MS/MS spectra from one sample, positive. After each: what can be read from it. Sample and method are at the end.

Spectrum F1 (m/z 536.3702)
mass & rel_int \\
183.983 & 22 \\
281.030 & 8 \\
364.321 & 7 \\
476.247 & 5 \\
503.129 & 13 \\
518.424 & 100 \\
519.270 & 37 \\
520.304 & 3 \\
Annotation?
The ion is C27H55NO7P+. A better scan would help confirm this. Some main peaks are unassigned, so the spectrum may be mixed. Observed at 22.3 min.

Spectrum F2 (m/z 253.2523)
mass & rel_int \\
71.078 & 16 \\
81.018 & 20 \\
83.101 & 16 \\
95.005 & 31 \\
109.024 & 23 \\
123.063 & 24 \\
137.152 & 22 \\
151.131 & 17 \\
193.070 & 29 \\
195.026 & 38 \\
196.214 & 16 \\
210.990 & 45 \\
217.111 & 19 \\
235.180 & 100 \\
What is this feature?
The ion is C17H33O+. A better scan would help confirm this. Some main peaks are unassigned, so the spectrum may be mixed. Observed at 22.6 min.

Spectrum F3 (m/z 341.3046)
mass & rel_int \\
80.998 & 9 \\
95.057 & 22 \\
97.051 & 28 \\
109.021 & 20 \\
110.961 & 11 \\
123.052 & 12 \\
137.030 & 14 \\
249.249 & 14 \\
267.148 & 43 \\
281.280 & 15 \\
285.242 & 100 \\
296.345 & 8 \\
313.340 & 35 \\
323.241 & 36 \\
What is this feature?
Best ion formula, uncertain: C21H41O3+. Some main peaks are unassigned, so the spectrum may be mixed. Observed at 23.5 min.

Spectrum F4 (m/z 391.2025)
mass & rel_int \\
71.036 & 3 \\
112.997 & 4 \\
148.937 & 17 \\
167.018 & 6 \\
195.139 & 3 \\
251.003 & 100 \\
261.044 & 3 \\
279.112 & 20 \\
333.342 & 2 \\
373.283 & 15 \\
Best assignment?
The ion is C22H32O4P+. A better scan would help confirm this. Some main peaks are unassigned, so the spectrum may be mixed. Observed at 23.7 min.

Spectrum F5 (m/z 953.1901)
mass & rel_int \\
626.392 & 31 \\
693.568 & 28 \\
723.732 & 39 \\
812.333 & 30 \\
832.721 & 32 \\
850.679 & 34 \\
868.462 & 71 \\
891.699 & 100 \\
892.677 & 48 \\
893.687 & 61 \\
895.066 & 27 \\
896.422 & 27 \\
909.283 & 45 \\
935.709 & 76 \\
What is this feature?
Best ion formula, uncertain: C29H48N8O20P3S+. Another ion of the same compound would help confirm this. Some main peaks are unassigned, so the spectrum may be mixed. Observed at 24.1 min.

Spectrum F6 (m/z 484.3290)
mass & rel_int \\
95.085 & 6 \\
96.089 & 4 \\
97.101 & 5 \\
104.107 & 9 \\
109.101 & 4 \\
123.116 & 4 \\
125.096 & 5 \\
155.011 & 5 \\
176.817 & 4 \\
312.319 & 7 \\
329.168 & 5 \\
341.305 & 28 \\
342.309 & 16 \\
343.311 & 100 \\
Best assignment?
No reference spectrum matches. No formula scored well. Neutral losses: C2H8NO4P to 343.311. By mass alone: 104.107 C5H14NO+, 97.101 C7H13+, 95.085 C7H11+. Observed at 24.2 min.

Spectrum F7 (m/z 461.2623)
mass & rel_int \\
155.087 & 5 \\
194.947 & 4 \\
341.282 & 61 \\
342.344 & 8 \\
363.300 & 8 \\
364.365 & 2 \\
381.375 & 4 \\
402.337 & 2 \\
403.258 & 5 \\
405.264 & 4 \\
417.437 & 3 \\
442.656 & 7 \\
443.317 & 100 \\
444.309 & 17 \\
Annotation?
The ion is C21H43NaO7P+. A better scan would help confirm this. Observed at 24.4 min.

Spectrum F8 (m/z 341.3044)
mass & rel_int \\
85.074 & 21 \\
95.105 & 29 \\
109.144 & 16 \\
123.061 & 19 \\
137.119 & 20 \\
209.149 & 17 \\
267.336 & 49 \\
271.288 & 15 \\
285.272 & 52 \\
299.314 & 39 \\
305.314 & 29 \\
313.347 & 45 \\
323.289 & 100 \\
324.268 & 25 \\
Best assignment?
Best ion formula, uncertain: C21H41O3+. A better scan would help confirm this. Observed at 24.5 min.

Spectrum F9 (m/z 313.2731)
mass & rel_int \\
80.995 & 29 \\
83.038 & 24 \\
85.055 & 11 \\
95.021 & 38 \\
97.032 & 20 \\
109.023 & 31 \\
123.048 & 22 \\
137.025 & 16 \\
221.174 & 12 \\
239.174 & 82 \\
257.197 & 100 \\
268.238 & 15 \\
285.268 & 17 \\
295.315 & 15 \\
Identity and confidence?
The ion is C19H37O3+. A better scan would help confirm this. Some main peaks are unassigned, so the spectrum may be mixed. Observed at 24.7 min.

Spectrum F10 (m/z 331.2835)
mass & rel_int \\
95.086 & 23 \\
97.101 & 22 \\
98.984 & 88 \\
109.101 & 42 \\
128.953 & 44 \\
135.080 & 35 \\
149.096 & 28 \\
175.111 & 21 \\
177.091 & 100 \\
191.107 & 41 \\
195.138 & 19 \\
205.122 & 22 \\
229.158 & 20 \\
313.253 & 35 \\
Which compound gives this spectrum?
Best ion formula, uncertain: C19H39O4+. Observed at 24.7 min.

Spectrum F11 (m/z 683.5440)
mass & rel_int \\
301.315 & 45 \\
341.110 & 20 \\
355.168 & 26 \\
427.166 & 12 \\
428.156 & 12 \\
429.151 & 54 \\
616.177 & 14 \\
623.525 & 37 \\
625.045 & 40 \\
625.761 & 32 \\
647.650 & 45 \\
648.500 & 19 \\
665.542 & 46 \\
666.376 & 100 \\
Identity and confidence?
Best ion formula, uncertain: C40H75O8+. Some main peaks are unassigned, so the spectrum may be mixed. Observed at 24.9 min.

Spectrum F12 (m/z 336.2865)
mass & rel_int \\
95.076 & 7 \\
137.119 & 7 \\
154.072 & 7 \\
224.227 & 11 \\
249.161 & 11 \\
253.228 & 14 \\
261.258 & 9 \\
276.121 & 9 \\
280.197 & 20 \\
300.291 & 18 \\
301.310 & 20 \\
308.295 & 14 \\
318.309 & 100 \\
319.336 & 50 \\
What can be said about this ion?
Best ion formula, uncertain: C19H39NNaO2+. Another ion of the same compound would help confirm this. Observed at 25.3 min.

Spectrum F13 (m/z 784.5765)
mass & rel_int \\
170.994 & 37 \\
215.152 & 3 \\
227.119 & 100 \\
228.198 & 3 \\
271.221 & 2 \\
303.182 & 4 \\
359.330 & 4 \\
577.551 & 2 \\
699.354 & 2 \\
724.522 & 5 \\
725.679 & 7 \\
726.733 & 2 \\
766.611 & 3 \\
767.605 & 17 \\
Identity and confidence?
The ion is C40H82NO13+. A better scan would help confirm this. Some main peaks are unassigned, so the spectrum may be mixed. Observed at 25.4 min.

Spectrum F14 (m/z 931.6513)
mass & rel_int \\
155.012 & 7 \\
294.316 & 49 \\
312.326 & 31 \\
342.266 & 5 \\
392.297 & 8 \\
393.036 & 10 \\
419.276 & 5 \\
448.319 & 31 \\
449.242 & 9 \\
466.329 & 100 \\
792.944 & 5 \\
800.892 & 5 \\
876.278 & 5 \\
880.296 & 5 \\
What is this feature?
Best ion formula, uncertain: C46H97N2O12P2+. Estimated probability 0.55. Observed at 26.7 min.
Peak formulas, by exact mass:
  m/z 466.329 C23H49NO6P+
  m/z 312.326 C20H42NO+
  m/z 294.316 C20H40N+

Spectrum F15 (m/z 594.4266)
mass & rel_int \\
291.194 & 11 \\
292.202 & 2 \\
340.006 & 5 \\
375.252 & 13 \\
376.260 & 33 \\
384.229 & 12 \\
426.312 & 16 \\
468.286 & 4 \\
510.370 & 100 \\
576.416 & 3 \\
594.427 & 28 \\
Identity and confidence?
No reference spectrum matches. Ranked ion formulas (unconfirmed): C34H61NO5P+ (88% of fragment height). Top candidate: [M+H]+ of C34H60NO5P. If C34H61NO5P+: assigned ions: 510.370 C29H53NO4P+, 468.286 C25H43NO5P+, 426.312 C24H45NO3P+, 384.229 C20H35NO4P+, 376.260 C19H39NO4P+. Observed at 27.6 min.

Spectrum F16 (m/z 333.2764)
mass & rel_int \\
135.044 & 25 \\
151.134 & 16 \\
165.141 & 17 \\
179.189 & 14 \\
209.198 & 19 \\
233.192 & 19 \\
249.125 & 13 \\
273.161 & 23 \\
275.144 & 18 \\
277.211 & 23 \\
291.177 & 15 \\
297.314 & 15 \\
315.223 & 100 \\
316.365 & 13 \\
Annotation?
Best ion formula, uncertain: C20H38NaO2+. Another ion of the same compound would help confirm this. Some main peaks are unassigned, so the spectrum may be mixed. Observed at 27.6 min.

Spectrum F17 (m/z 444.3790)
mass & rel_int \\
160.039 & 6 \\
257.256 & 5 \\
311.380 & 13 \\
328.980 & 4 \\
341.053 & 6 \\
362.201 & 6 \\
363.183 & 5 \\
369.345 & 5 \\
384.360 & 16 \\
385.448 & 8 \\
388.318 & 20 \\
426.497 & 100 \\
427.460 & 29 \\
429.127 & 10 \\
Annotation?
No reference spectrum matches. No formula scored well. Neutral losses: C4H8 to 388.318, C2H4O2 to 384.360. Observed at 27.9 min.

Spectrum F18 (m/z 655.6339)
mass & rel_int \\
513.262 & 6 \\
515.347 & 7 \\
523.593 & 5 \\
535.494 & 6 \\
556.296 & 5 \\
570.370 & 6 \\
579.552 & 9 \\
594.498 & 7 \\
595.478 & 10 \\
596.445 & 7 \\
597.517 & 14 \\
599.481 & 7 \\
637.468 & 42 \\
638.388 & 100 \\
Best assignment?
Best ion formula, uncertain: C40H83N2O4+. Another ion of the same compound would help confirm this. Some main peaks are unassigned, so the spectrum may be mixed. Observed at 28.4 min.

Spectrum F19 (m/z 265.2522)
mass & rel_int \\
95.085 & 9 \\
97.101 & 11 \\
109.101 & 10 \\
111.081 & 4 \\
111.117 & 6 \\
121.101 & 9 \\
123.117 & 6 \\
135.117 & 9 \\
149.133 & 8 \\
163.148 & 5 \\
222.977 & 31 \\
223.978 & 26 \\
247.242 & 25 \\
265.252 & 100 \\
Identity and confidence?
The ion is C18H33O+. Likely class: Fatty Acyls. Estimated probability 1.00. Observed at 28.5 min.
Peak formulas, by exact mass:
  m/z 265.252 C18H33O+ (precursor)
  m/z 247.242 C18H31+ (loss of H2O)
  m/z 163.148 C12H19+
  m/z 149.133 C11H17+
  m/z 135.117 C10H15+
  m/z 123.117 C9H15+
  m/z 121.101 C9H13+
  m/z 111.117 C8H15+
  m/z 111.081 C7H11O+
  m/z 109.101 C8H13+
  m/z 97.101 C7H13+
  m/z 95.085 C7H11+

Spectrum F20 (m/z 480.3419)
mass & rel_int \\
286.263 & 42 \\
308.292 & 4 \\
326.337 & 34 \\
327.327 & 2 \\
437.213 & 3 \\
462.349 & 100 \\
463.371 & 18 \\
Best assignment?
The ion is C24H51NO6P+. A better scan would help confirm this. Some main peaks are unassigned, so the spectrum may be mixed. Observed at 29.8 min.

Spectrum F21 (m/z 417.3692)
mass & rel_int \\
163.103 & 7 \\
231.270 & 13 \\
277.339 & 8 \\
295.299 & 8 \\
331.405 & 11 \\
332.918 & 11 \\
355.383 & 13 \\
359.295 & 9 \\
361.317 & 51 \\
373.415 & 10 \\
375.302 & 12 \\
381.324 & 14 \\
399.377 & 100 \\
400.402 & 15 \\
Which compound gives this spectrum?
Best ion formula, uncertain: C26H50NaO2+. Another ion of the same compound would help confirm this. Observed at 30.1 min.

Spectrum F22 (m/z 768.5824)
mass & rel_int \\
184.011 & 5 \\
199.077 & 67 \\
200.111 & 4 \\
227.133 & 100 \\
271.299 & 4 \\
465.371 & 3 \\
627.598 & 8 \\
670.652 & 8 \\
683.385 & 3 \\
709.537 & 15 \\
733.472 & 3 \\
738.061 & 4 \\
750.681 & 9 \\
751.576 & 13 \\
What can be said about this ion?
The ion is C40H82NO12+. A better scan would help confirm this. Observed at 30.7 min.

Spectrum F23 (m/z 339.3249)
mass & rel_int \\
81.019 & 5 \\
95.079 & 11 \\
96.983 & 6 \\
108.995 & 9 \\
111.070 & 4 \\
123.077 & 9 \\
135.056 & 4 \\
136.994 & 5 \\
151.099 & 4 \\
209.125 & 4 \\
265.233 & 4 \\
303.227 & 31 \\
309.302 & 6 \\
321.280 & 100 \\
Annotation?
Best ion formula, uncertain: C22H43O2+. Some main peaks are unassigned, so the spectrum may be mixed. Observed at 31.2 min.

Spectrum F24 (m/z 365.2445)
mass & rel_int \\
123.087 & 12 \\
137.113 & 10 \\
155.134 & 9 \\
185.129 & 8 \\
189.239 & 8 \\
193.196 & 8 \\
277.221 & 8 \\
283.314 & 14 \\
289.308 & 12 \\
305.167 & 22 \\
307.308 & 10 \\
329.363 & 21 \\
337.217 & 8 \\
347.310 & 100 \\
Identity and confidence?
Best ion formula, uncertain: C23H34NaO2+. Another ion of the same compound would help confirm this. Observed at 31.3 min.

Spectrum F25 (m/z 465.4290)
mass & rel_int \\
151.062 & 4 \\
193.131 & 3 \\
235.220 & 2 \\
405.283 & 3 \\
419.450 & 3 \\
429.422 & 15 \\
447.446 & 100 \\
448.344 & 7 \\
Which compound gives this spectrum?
The ion is C30H57O3+. A better scan would help confirm this. Some main peaks are unassigned, so the spectrum may be mixed. Observed at 31.3 min.

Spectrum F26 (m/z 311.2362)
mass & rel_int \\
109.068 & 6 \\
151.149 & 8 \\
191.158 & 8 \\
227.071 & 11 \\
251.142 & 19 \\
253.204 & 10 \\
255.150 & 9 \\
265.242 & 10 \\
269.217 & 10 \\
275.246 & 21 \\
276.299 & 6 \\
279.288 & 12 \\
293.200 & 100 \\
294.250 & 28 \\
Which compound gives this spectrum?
The ion is C22H31O+. A better scan would help confirm this. Some main peaks are unassigned, so the spectrum may be mixed. Observed at 31.4 min.

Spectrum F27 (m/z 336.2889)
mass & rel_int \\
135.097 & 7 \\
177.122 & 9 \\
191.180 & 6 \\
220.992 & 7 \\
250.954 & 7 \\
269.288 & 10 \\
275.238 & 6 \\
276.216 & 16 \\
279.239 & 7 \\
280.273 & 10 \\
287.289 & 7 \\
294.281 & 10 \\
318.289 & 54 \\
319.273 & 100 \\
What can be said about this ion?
Best ion formula, uncertain: C21H38NO2+. Some main peaks are unassigned, so the spectrum may be mixed. Observed at 32.7 min.

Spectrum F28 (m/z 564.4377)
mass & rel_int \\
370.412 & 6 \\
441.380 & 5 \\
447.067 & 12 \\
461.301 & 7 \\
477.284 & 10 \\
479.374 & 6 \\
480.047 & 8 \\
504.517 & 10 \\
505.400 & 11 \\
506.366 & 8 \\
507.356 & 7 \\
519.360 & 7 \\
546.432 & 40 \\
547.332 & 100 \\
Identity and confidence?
The ion is C30H63NO6P+. A better scan would help confirm this. Observed at 32.9 min.

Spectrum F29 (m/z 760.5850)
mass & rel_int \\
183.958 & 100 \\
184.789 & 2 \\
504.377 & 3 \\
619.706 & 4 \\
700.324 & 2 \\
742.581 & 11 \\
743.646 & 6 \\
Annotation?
Best ion formula, uncertain: C42H83NO8P+. A better scan would help confirm this. Some main peaks are unassigned, so the spectrum may be mixed. Observed at 33.1 min.

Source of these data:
Species: Homo sapiens
Mass spectrometer: LTQ Orbitrap Velos
Study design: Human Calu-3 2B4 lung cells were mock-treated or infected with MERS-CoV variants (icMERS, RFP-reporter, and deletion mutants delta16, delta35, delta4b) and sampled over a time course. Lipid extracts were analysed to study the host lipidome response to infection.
Time: 0 hours
Treatment: mock infection
Material: Calu-3 2B4 cells
Method: lipidomics, positive mode
Project: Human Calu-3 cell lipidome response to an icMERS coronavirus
